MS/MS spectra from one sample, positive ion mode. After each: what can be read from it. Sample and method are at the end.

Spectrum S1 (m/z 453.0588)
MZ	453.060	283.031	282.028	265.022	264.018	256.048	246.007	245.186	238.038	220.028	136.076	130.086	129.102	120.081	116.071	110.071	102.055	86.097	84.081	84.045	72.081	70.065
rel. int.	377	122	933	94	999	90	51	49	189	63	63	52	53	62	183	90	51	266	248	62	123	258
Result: By mass alone: 130.086 C6H12NO2+, 120.081 C8H10N+, 116.071 C5H10NO2+, 102.055 C4H8NO2+, 86.097 C5H12N+, 84.081 C5H10N+, 84.045 C4H6NO+, 72.081 C4H10N+, 70.065 C4H8N+. Possible markers: 86.097 (leucine or isoleucine immonium), 84.081 (lysine or pipecolate immonium), 70.065 (proline immonium). Candidate ion formulas, none certain: C18H17N2O10S+, score 0.12. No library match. RT = 1.6 min

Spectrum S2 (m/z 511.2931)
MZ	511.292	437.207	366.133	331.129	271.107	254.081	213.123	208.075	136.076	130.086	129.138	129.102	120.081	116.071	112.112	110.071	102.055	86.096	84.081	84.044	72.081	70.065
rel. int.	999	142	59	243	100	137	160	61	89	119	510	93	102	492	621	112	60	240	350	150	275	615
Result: Tentative composition C28H39N4O5+. RT = 1.7 min.
Fragment ions: 511.292 = precursor | 437.207 = C25H29N2O5+ | 366.133 = C21H20NO5+ | 331.129 = C17H19N2O5+ | 271.107 = C15H15N2O3+ | 254.081 = C15H12NO3+ | 213.123 = C10H17N2O3+ | 208.075 = C14H10NO+ | 136.076 = C8H10NO+ | 130.086 = C6H12NO2+ | 129.138 = C7H17N2+ | 129.102 = C6H13N2O+ | 120.081 = C8H10N+ | 116.071 = C5H10NO2+ | 112.112 = C7H14N+ | 110.071 = C5H8N3+ | 102.055 = C4H8NO2+ | 86.096 = C5H12N+ | 84.081 = C5H10N+ | 84.044 = C4H6NO+ | 72.081 = C4H10N+ | 70.065 = C4H8N+

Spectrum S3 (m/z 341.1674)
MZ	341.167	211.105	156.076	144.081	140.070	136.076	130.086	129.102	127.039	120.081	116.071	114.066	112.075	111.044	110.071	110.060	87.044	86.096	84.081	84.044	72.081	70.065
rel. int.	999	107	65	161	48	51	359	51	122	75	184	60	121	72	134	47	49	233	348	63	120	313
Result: Tentative composition C14H26N2NaO6+. A better scan would help confirm this. RT = 1.6 min.
Chance of each structure for C14H26N2O6 [M+Na]+: CC1(CNC(=O)CCNC(=O)C(O)C(C)(C)CO)OCCO1 0.09 | CCC(=O)OCCNC(=O)CCNC(=O)C(O)C(C)(C)CO 0.08 | something else 0.83
Fragment ions: 341.167 = precursor | 211.105 = C8H16N2NaO3+ | 144.081 = C10H10N+ | 140.070 = C7H10NO2+ | 136.076 = C8H10NO+ | 130.086 = C6H12NO2+ | 129.102 = C6H13N2O+ | 127.039 = C6H7O3+ | 120.081 = C8H10N+ | 116.071 = C5H10NO2+ | 112.075 = C6H10NO+ | 111.044 = C6H7O2+ | 110.060 = C6H8NO+ | 87.044 = C4H7O2+ | 86.096 = C5H12N+ | 84.081 = C5H10N+ | 84.044 = C4H6NO+ | 72.081 = C4H10N+ | 70.065 = C4H8N+

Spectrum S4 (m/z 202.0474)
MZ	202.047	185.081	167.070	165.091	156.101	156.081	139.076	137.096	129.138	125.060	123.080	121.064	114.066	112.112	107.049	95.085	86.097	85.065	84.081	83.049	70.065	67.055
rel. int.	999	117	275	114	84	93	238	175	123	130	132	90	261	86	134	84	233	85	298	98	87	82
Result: By mass alone: 107.049 C7H7O+, 83.049 C5H7O+, 67.055 C5H7+. No formula scored well. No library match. RT = 1.6 min

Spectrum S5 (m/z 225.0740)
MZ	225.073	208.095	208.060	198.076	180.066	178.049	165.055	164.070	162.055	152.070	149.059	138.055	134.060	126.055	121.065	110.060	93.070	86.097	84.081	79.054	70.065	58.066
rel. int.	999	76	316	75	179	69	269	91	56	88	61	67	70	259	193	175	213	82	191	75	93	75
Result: By mass alone: 93.070 C7H9+, 79.054 C6H7+, 70.065 C4H8N+, 58.066 C3H8N+. Possible markers: 70.065 (proline immonium). No formula scored well. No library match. RT = 1.7 min

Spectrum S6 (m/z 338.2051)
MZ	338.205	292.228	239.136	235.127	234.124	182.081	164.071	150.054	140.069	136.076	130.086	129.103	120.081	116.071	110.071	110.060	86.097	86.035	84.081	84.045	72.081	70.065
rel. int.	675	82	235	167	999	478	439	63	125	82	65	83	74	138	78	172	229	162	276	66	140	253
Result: C15H29N3NaO4+; most likely C15H29N3O4 as [M+Na]+. No structure assigned. RT = 1.7 min.
Chance of each structure for C15H29N3O4 [M+Na]+: CC(C)C(N)C(=O)NC(C(=O)NC(C(=O)O)C(C)C)C(C)C 0.23 | something else 0.77
Fragment ions: 338.205 = precursor | 239.136 = C10H20N2NaO3+ | 182.081 = C9H12NO3+ | 164.071 = C9H10NO2+ | 136.076 = C8H10NO+ | 130.086 = C6H12NO2+ | 129.103 = C6H13N2O+ | 120.081 = C8H10N+ | 116.071 = C5H10NO2+ | 110.071 = C5H8N3+ | 110.060 = C6H8NO+ | 86.097 = C5H12N+ | 84.081 = C5H10N+ | 84.045 = C4H6NO+ | 72.081 = C4H10N+ | 70.065 = C4H8N+

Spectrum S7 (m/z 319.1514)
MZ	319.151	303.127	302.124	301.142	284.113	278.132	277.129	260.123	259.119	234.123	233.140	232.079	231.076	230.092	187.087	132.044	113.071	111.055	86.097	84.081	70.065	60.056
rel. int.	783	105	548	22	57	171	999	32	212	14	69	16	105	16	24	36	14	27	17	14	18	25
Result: Tentative composition C14H19N6O3+. RT = 1.7 min.
Fragment ions: 319.151 = precursor | 302.124 = C14H16N5O3+ | 284.113 = C14H14N5O2+ | 277.129 = C13H17N4O3+ | 259.119 = C13H15N4O2+ | 233.140 = C12H17N4O+ | 231.076 = C12H11N2O3+

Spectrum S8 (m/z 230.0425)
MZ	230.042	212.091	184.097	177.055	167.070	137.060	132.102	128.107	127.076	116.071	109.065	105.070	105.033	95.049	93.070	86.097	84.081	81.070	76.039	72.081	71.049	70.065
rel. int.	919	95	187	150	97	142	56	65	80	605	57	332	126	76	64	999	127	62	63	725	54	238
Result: Candidate ion formulas, none certain: C5H13NO7P+, score 0.57. If C5H13NO7P+: fragments: 116.071 C5H10NO2+, 84.081 C5H10N+, 76.039 C2H6NO2+, 72.081 C4H10N+, 71.049 C4H7O+, 70.065 C4H8N+. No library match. RT = 1.6 min

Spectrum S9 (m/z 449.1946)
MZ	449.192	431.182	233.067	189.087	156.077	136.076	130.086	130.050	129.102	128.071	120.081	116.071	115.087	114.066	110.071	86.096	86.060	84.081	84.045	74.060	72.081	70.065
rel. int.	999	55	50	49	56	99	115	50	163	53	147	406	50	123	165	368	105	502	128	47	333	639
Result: By mass alone: 130.086 C6H12NO2+, 130.050 C5H8NO3+, 128.071 C6H10NO2+, 120.081 C8H10N+, 116.071 C5H10NO2+, 115.087 C5H11N2O+, 110.071 C5H8N3+, 86.096 C5H12N+, 86.060 C4H8NO+, 84.081 C5H10N+, 84.045 C4H6NO+, 74.060 C3H8NO+, 72.081 C4H10N+, 70.065 C4H8N+. Possible markers: 120.081 (phenylalanine immonium), 110.071 (histidine immonium), 86.096 (leucine or isoleucine immonium). No formula scored well. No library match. RT = 1.7 min

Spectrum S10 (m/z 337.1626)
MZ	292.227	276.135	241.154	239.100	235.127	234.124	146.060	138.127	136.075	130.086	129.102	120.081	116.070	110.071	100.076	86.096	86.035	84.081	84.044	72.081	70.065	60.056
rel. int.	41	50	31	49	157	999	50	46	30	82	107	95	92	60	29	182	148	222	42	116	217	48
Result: Likely metal adduct ion. RT = 1.7 min

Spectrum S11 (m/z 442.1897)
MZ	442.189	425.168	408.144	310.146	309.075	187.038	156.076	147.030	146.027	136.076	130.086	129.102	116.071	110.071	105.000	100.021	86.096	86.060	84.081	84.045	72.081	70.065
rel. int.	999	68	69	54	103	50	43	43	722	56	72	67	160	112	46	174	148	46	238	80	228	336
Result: By mass alone: 156.076 C6H10N3O2+, 136.076 C8H10NO+, 130.086 C6H12NO2+, 116.071 C5H10NO2+, 110.071 C5H8N3+, 86.096 C5H12N+, 86.060 C4H8NO+, 84.081 C5H10N+, 84.045 C4H6NO+, 72.081 C4H10N+, 70.065 C4H8N+. Possible markers: 110.071 (histidine immonium), 86.096 (leucine or isoleucine immonium), 84.081 (lysine or pipecolate immonium). Candidate ion formulas, none certain: C22H28N5O3S+, score 0.13. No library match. RT = 1.7 min

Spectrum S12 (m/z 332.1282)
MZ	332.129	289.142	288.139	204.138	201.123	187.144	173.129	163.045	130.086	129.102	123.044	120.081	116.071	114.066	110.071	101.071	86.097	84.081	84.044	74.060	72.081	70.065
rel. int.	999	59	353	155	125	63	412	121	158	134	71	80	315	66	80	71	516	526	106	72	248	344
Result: Mass differences fit CO2 to 288.139. By mass alone: 129.102 C6H13N2O+, 123.044 C7H7O2+, 120.081 C8H10N+, 116.071 C5H10NO2+, 101.071 C4H9N2O+, 86.097 C5H12N+, 84.081 C5H10N+, 84.044 C4H6NO+, 74.060 C3H8NO+, 72.081 C4H10N+, 70.065 C4H8N+. Possible markers: 120.081 (phenylalanine immonium), 86.097 (leucine or isoleucine immonium), 84.081 (lysine or pipecolate immonium). No formula scored well. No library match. RT = 1.7 min

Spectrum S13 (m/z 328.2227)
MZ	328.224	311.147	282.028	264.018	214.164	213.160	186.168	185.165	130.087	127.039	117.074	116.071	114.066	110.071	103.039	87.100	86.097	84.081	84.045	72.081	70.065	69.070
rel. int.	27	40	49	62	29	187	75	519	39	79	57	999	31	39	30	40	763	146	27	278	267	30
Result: Tentatively Leu-Val-Pro, CC(C)CC(N)C(=O)NC(C(=O)N1CCCC1C(=O)O)C(C)C or a related isomer (C16H29N3O4, [M+H]+). Likely class: Carboxylic acids and derivatives. RT = 1.7 min.
Chance of each structure for C16H29N3O4 [M+H]+: Ile-Val-Pro, CCC(C)C(N)C(=O)NC(C(=O)N1CCCC1C(=O)O)C(C)C 0.10 | Val-Ile-Pro, CCC(C)C(NC(=O)C(N)C(C)C)C(=O)N1CCCC1C(=O)O 0.08 | Leu-Val-Pro, CC(C)CC(N)C(=O)NC(C(=O)N1CCCC1C(=O)O)C(C)C 0.06 | Val-Leu-Pro, CC(C)CC(NC(=O)C(N)C(C)C)C(=O)N1CCCC1C(=O)O 0.04 | something else 0.72
Fragment ions: 328.224 = precursor | 213.160 = C11H21N2O2+ | 185.165 = C10H21N2O+ | 127.039 = C6H7O3+ | 116.071 = C5H10NO2+ | 86.097 = C5H12N+ | 84.081 = C5H10N+ | 72.081 = C4H10N+ | 70.065 = C4H8N+

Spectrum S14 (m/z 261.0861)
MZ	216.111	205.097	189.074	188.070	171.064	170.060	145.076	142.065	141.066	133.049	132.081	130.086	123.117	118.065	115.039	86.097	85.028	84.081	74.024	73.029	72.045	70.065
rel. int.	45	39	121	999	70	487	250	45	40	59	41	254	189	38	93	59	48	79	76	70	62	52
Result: C13H13N2O4+; most likely C13H12N2O4 as [M+H]+. No structure assigned. RT = 1.6 min.
Chance of each structure for C13H12N2O4 [M+H]+: O=C(O)C1Cc2c([nH]c3ccccc23)C(C(=O)O)N1 0.20 | O=CC(=O)NC(Cc1c[nH]c2ccccc12)C(=O)O (in silico) 0.13 | something else 0.67
Fragment ions: 188.070 = C11H10NO2+ | 170.060 = C11H8NO+ | 145.076 = C9H9N2+ | 142.065 = C10H8N+ | 133.049 = C5H9O4+ | 132.081 = C9H10N+ | 115.039 = C5H7O3+ | 85.028 = C4H5O2+ | 74.024 = C2H4NO2+ | 73.029 = C3H5O2+ | 72.045 = C3H6NO+ | 70.065 = C4H8N+

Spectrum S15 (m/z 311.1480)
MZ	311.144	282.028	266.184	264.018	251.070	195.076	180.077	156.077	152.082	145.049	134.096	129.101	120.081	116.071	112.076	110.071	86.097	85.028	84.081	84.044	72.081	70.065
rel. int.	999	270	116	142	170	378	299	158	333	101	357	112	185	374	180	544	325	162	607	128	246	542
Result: By mass alone: 134.096 C9H12N+, 120.081 C8H10N+, 116.071 C5H10NO2+, 86.097 C5H12N+, 85.028 C4H5O2+, 84.081 C5H10N+, 84.044 C4H6NO+, 72.081 C4H10N+, 70.065 C4H8N+. Possible markers: 120.081 (phenylalanine immonium), 86.097 (leucine or isoleucine immonium), 84.081 (lysine or pipecolate immonium). No formula scored well. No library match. RT = 1.6 min

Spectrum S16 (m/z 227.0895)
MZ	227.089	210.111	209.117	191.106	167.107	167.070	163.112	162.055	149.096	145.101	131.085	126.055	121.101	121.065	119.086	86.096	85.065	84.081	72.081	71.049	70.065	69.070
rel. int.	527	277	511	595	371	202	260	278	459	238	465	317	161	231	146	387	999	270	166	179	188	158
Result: By mass alone: 149.096 C10H13O+, 121.101 C9H13+, 121.065 C8H9O+, 85.065 C5H9O+, 84.081 C5H10N+, 72.081 C4H10N+, 71.049 C4H7O+, 70.065 C4H8N+, 69.070 C5H9+. Possible markers: 84.081 (lysine or pipecolate immonium), 70.065 (proline immonium). No formula scored well. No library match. RT = 1.6 min

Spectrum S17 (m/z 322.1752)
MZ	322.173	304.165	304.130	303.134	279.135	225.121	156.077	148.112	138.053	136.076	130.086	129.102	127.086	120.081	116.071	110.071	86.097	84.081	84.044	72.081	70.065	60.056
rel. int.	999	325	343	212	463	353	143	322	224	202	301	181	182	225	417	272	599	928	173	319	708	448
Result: Tentative composition C14H25N3NaO4+. RT = 1.7 min.
Fragment ions: 322.173 = precursor | 304.165 = C14H23N3NaO3+ | 225.121 = C9H18N2NaO3+ | 156.077 = C6H10N3O2+ | 148.112 = C10H14N+ | 138.053 = C5H9NNaO2+ | 136.076 = C8H10NO+ | 130.086 = C6H12NO2+ | 129.102 = C6H13N2O+ | 127.086 = C6H11N2O+ | 120.081 = C8H10N+ | 116.071 = C5H10NO2+ | 110.071 = C5H8N3+ | 86.097 = C5H12N+ | 84.081 = C5H10N+ | 84.044 = C4H6NO+ | 72.081 = C4H10N+ | 70.065 = C4H8N+

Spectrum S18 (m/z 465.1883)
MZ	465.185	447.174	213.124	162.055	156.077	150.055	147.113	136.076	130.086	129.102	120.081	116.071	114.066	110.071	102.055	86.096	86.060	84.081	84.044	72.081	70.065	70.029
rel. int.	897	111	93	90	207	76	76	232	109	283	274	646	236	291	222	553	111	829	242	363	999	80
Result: By mass alone: 147.113 C6H15N2O2+, 120.081 C8H10N+, 116.071 C5H10NO2+, 110.071 C5H8N3+, 102.055 C4H8NO2+, 86.096 C5H12N+, 86.060 C4H8NO+, 84.081 C5H10N+, 84.044 C4H6NO+, 72.081 C4H10N+, 70.065 C4H8N+, 70.029 C3H4NO+. Possible markers: 120.081 (phenylalanine immonium), 110.071 (histidine immonium), 86.096 (leucine or isoleucine immonium). Candidate ion formulas, none certain: C23H25N6O5+, score 0.34. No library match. RT = 1.6 min

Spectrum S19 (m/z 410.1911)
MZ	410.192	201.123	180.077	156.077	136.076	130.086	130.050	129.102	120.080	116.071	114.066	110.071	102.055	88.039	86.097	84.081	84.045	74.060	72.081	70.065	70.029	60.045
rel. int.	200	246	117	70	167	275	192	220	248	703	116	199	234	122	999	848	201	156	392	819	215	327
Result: Tentatively Ile-Asp-Tyr, CCC(C)C(N)C(=O)NC(CC(=O)O)C(=O)NC(Cc1ccc(O)cc1)C(=O)O or a related isomer (C19H27N3O7, [M+H]+). A better scan would help confirm this. RT = 1.7 min.
Chance of each structure for C19H27N3O7 [M+H]+: Ile-Asp-Tyr, CCC(C)C(N)C(=O)NC(CC(=O)O)C(=O)NC(Cc1ccc(O)cc1)C(=O)O 0.30 | Leu-Asp-Tyr, CC(C)CC(N)C(=O)NC(CC(=O)O)C(=O)NC(Cc1ccc(O)cc1)C(=O)O 0.07 | something else 0.63
Fragment ions: 410.192 = precursor | 201.123 = C9H17N2O3+ | 180.077 = C8H10N3O2+ | 156.077 = C6H10N3O2+ | 136.076 = C8H10NO+ | 130.086 = C6H12NO2+ | 130.050 = C5H8NO3+ | 129.102 = C6H13N2O+ | 120.080 = C8H10N+ | 116.071 = C5H10NO2+ | 114.066 = C4H8N3O+ | 110.071 = C5H8N3+ | 102.055 = C4H8NO2+ | 88.039 = C3H6NO2+ | 86.097 = C5H12N+ | 84.081 = C5H10N+ | 84.045 = C4H6NO+ | 74.060 = C3H8NO+ | 72.081 = C4H10N+ | 70.065 = C4H8N+ | 70.029 = C3H4NO+ | 60.045 = C2H6NO+

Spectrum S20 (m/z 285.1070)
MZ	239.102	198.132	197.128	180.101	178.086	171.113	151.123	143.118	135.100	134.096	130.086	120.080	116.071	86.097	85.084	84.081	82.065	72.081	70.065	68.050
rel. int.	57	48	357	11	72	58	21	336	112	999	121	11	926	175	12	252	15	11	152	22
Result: Candidate ion formulas, none certain: C12H17N2O6+, score 0.67. The first would be C12H16N2O6 as [M+H]+. If C12H17N2O6+: main product ions: 239.102 C11H15N2O4+, 197.128 C10H17N2O2+, 178.086 C10H12NO2+, 171.113 C8H15N2O2+, 134.096 C9H12N+, 130.086 C6H12NO2+, 116.071 C5H10NO2+, 86.097 C5H12N+, 84.081 C5H10N+, 70.065 C4H8N+. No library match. RT = 1.7 min

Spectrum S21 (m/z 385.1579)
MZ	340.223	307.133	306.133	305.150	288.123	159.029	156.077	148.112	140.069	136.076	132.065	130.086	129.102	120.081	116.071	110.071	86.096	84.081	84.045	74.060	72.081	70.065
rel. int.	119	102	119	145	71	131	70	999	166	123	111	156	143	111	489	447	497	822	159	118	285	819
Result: By mass alone: 148.112 C10H14N+, 136.076 C8H10NO+, 132.065 C5H10NO3+, 130.086 C6H12NO2+, 120.081 C8H10N+, 116.071 C5H10NO2+, 86.096 C5H12N+, 84.081 C5H10N+, 84.045 C4H6NO+, 74.060 C3H8NO+, 72.081 C4H10N+, 70.065 C4H8N+. Possible markers: 86.096 (leucine or isoleucine immonium), 84.081 (lysine or pipecolate immonium), 84.045 (glutamate or glutamine fragment). No formula scored well. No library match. RT = 1.5 min

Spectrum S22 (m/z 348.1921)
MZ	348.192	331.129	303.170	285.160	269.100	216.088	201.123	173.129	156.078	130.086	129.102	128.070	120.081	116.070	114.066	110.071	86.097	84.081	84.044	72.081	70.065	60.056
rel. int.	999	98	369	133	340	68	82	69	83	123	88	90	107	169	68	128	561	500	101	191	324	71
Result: Tentative composition C18H26N3O4+. Another ion of the same compound would help confirm this. RT = 1.6 min.
Fragment ions: 348.192 = precursor | 303.170 = C17H23N2O3+ | 285.160 = C17H21N2O2+ | 216.088 = C12H12N2O2+• | 201.123 = C9H17N2O3+ | 173.129 = C8H17N2O2+ | 130.086 = C6H12NO2+ | 129.102 = C6H13N2O+ | 128.070 = C6H10NO2+ | 120.081 = C8H10N+ | 116.070 = C5H10NO2+ | 114.066 = C4H8N3O+ | 110.071 = C5H8N3+ | 86.097 = C5H12N+ | 84.081 = C5H10N+ | 84.044 = C4H6NO+ | 72.081 = C4H10N+ | 70.065 = C4H8N+

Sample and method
Source: Mus musculus
Acquired on: Q Exactive
Preparation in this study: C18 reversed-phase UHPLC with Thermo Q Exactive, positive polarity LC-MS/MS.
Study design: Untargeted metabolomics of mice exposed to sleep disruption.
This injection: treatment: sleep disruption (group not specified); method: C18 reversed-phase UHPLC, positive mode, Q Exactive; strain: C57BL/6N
Data set: ONR MouseStudy
